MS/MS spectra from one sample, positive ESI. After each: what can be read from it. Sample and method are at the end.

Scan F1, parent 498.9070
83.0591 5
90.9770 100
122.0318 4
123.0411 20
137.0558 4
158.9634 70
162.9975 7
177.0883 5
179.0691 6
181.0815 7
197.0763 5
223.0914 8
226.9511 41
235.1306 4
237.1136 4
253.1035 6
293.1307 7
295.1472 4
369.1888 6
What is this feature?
Likely salt cluster ion: C7H7O14Na8+. It comes off at 12.7 min.

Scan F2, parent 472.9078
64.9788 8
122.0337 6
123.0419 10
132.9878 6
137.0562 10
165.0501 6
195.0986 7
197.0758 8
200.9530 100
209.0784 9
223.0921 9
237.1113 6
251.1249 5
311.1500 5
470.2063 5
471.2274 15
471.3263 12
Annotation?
Likely inorganic or metal-containing ion. A better scan would help confirm this. It comes off at 12.5 min.

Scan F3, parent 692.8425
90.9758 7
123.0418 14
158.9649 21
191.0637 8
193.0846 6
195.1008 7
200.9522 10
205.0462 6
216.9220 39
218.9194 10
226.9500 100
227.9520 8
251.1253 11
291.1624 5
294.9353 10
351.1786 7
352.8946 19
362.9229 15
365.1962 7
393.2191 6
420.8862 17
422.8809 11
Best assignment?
Likely inorganic or metal-containing ion. A better scan would help confirm this. It comes off at 12.5 min.

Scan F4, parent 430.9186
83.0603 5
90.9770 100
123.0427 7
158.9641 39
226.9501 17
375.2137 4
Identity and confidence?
Likely salt cluster ion: C6H6O12Na7+. It comes off at 12.6 min.

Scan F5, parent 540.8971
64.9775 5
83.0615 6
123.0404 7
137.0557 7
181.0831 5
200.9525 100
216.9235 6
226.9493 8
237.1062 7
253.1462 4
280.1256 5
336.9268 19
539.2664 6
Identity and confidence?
Likely inorganic or metal-containing ion. A better scan would help confirm this. It comes off at 12.7 min.

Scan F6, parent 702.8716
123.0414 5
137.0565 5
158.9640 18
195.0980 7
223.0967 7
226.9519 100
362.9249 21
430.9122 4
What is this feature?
Likely salt cluster ion: C10O10F15Na6+. It comes off at 12.6 min.

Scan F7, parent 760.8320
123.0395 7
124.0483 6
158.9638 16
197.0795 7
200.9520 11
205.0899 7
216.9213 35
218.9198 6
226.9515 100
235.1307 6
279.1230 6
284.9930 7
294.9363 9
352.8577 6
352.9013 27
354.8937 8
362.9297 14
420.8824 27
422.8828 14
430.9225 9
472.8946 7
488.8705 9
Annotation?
Likely salt cluster ion: C10H10O20ClNa12+. It comes off at 12.7 min.

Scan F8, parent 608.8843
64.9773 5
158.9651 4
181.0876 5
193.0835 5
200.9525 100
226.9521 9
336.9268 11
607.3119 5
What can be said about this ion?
Likely inorganic or metal-containing ion. A better scan would help confirm this. It comes off at 12.6 min.

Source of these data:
Sample origin: Homo sapiens
Acquired on: maXis
Sample metadata: clinical group: Crohn's disease; material: feces
Dataset: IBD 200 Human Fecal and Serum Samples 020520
